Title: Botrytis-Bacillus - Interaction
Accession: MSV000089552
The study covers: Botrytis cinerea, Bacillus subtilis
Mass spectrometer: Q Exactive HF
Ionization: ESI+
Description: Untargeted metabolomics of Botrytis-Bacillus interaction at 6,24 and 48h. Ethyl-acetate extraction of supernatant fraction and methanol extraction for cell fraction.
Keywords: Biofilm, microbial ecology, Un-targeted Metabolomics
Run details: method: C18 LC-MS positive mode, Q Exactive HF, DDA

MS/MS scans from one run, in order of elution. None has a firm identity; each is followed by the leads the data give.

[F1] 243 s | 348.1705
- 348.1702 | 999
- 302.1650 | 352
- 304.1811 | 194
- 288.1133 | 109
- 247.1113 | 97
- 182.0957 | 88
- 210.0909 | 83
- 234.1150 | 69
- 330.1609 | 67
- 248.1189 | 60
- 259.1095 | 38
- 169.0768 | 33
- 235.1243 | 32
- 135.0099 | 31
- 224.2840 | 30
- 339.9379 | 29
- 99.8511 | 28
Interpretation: Likely formula C21H21N3O2 ([M+H]+, ion C21H22N3O2+). Confidence 0.87.
Ranked candidates for C21H21N3O2 [M+H]+: CC(C)C(Nc1cnc(-c2ccccc2)c(-c2ccccc2)n1)C(=O)O (in silico) (16%) | none of these (84%)
Annotated peaks: 169.0768: C11H9N2+ | 210.0909: C14H12NO+ | 234.1150: C16H14N2+• | 235.1243: C16H15N2+ | 248.1189: C16H14N3+ | 288.1133: C18H14N3O+ loss of C3H8O | 302.1650: C20H20N3+ loss of CH2O2 | 304.1811: C20H22N3+ loss of CO2 | 330.1609: C21H20N3O+ loss of H2O | 348.1702: precursor

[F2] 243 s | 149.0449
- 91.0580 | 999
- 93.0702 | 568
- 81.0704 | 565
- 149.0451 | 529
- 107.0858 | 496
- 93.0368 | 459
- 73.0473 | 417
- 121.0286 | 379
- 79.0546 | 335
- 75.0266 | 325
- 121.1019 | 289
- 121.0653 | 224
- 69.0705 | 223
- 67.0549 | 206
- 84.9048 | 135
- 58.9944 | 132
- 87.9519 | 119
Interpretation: Low-mass fragments fit 79.0546 C6H7+.

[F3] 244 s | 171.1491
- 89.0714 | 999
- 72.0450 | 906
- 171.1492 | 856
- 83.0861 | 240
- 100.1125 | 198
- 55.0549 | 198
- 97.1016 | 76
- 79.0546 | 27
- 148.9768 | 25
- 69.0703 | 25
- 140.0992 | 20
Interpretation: Likely formula C9H18N2O ([M+H]+, ion C9H19N2O+). Confidence 0.89.
Ranked candidates for C9H18N2O [M+H]+: 3-Cyclohexyl-1,1-dimethylurea, CN(C)C(=O)NC1CCCCC1 (28%) | none of these (72%)
Annotated peaks: 55.0549: C4H7+ | 72.0450: C3H6NO+ loss of C6H13N | 83.0861: C6H11+ loss of C3H8N2O | 89.0714: C3H9N2O+ loss of C6H10 | 97.1016: C7H13+ loss of C2H6N2O | 100.1125: C6H14N+ loss of C3H5NO | 171.1492: precursor

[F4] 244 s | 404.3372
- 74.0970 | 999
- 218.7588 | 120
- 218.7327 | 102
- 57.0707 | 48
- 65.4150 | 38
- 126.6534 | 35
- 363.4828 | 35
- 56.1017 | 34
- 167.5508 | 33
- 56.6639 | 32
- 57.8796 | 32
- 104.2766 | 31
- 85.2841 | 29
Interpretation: Best ion formula, uncertain: C22H46NO5+. Confidence 0.68.
Annotated peaks: 57.0707: C4H9+ | 74.0970: C4H12N+

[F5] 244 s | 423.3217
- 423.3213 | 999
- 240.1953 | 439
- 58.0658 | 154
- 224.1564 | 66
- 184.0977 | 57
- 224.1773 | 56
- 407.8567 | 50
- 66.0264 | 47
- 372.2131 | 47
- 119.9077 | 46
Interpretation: Likely formula C24H42N2O4 ([M+H]+, ion C24H43N2O4+). A better scan would help confirm this. Confidence 0.83.
Ranked candidates for C24H42N2O4 [M+H]+: CC1(C)CC2(CC(C)(C)N1)OC1(CCCCCCCCCCC1)N(CC(=O)O)C2=O (in silico) (12%) | none of these (88%)
Annotated peaks: 58.0658: C3H8N+ | 184.0977: C9H14NO3+ | 224.1564: C17H20+• | 240.1953: C14H26NO2+ | 423.3213: precursor

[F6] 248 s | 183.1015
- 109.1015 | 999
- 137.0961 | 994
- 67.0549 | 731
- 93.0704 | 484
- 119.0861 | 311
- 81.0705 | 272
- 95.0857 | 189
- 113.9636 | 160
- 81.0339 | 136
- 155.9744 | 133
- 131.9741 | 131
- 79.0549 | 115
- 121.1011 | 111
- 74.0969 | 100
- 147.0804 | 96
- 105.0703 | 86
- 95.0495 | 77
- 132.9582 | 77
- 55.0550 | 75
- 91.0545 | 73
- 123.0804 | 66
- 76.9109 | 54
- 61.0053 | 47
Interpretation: Likely formula C10H14O3 ([M+H]+, ion C10H15O3+). Confidence 0.89.
Annotated peaks: 55.0550: C4H7+ | 67.0549: C5H7+ | 79.0549: C6H7+ | 81.0339: C5H5O+ | 81.0705: C6H9+ | 91.0545: C7H7+ loss of C3H8O3 | 93.0704: C7H9+ loss of C3H6O3 | 95.0495: C6H7O+ loss of C4H8O2 | 95.0857: C7H11+ loss of C3H4O3 | 105.0703: C8H9+ loss of C2H6O3 | 109.1015: C8H13+ loss of C2H2O3 | 119.0861: C9H11+ loss of CH2O2 + H2O | 121.1011: C9H13+ loss of CH2O3 | 123.0804: C8H11O+ loss of C2H4O2 | 137.0961: C9H13O+ loss of CH2O2 | 147.0804: C10H11O+ loss of 2 H2O

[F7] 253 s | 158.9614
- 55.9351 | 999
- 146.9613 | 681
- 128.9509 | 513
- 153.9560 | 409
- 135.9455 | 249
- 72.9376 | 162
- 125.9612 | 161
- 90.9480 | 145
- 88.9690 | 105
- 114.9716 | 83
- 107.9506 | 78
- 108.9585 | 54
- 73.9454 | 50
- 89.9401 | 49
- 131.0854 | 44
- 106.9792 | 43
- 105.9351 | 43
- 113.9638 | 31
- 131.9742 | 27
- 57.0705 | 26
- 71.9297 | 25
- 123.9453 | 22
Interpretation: Likely inorganic or metal-containing ion. Confidence 0.80.

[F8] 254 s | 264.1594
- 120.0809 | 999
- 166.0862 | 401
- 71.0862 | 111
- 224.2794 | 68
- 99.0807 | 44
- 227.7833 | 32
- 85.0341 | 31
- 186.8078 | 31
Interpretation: [M+H]+ of C15H21NO3; a weak lead is 2-(4-methylpentanoylamino)-3-phenylpropanoic acid, CC(C)CCC(=O)NC(Cc1ccccc1)C(=O)O or something close to it. Confidence 0.51.
Ranked candidates for C15H21NO3 [M+H]+: Phe-C6:0, CCCCCC(=O)NC(Cc1ccccc1)C(=O)O (10%) | 2-(4-methylpentanoylamino)-3-phenylpropanoic acid, CC(C)CCC(=O)NC(Cc1ccccc1)C(=O)O (7%) | none of these (83%)
Annotated peaks: 71.0862: C5H11+ | 99.0807: C6H11O+ | 120.0809: C8H10N+ | 166.0862: C9H12NO2+ loss of C6H10O

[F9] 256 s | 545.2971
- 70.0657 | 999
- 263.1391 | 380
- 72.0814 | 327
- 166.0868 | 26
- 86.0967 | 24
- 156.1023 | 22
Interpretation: Best ion formula, uncertain: C28H41N4O7+. Confidence 0.86.
Annotated peaks: 70.0657: C4H8N+ | 72.0814: C4H10N+ | 263.1391: C14H19N2O3+

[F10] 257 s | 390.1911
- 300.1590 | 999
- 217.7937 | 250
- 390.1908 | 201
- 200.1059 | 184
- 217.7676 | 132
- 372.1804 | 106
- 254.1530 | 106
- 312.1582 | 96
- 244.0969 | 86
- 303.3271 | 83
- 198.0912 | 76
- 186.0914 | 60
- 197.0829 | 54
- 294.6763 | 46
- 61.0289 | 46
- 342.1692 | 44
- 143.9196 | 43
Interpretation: Likely formula C21H27NO6 ([M+H]+, ion C21H28NO6+). Confidence 0.75.
Annotated peaks: 61.0289: C2H5O2+ | 186.0914: C12H12NO+ | 198.0912: C13H12NO+ | 244.0969: C14H14NO3+ | 300.1590: C18H22NO3+ loss of C3H6O3 | 372.1804: C21H26NO5+ loss of H2O | 390.1908: precursor

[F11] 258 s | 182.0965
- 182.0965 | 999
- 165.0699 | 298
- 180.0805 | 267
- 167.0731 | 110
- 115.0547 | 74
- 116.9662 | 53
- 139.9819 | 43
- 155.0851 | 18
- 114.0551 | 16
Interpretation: Likely formula C13H11N ([M+H]+, ion C13H12N+). Confidence 0.81.
Ranked candidates for C13H11N [M+H]+: 9,10-Dihydroacridine, c1ccc2c(c1)Cc1ccccc1N2 (4%) | 2-Aminofluorene, Nc1ccc2c(c1)Cc1ccccc1-2 (4%) | 5,6-dihydrophenanthridine, c1ccc2c(c1)CNc1ccccc1-2 (4%) | none of these (88%)
Annotated peaks: 115.0547: C9H7+ loss of C4H5N | 155.0851: C12H11+ loss of HCN | 165.0699: C13H9+ loss of NH3 | 167.0731: C12H9N+• | 182.0965: precursor

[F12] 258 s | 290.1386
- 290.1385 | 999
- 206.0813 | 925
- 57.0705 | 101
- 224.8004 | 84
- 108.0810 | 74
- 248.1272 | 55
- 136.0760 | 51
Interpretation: Likely formula C16H19NO4 ([M+H]+, ion C16H20NO4+). Confidence 0.90.
Annotated peaks: 57.0705: C4H9+ | 108.0810: C7H10N+ | 136.0760: C8H10NO+ | 206.0813: C11H12NO3+ loss of C5H8O | 290.1385: precursor

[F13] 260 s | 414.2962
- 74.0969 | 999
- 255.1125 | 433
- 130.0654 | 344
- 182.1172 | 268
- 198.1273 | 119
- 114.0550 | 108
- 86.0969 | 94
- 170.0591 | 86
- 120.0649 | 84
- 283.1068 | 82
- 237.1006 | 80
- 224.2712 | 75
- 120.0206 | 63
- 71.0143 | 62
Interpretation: Low-mass fragments fit 130.0654 C9H8N+, 114.0550 C5H8NO2+, 86.0969 C5H12N+, 74.0969 C4H12N+. Commonly read as 130.0654 (indole methylene), though other structures fit.

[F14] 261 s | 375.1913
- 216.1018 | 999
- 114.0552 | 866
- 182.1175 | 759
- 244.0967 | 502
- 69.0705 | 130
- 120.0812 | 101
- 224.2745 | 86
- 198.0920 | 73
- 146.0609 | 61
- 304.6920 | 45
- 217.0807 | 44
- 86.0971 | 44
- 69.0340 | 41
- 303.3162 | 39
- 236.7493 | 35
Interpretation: Likely formula C20H26N2O5 ([M+H]+, ion C20H27N2O5+). Confidence 0.82.
Annotated peaks: 69.0340: C4H5O+ | 69.0705: C5H9+ | 86.0971: C5H12N+ | 114.0552: C5H8NO2+ | 120.0812: C8H10N+ | 146.0609: C9H8NO+ | 182.1175: C10H16NO2+ | 198.0920: C13H12NO+ | 216.1018: C13H14NO2+ | 244.0967: C14H14NO3+

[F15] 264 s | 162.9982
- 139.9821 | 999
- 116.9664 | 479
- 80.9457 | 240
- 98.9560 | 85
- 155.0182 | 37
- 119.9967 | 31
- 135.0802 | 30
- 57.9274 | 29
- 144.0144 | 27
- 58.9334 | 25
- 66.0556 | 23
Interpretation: Likely inorganic or metal-containing ion. Confidence 0.80.
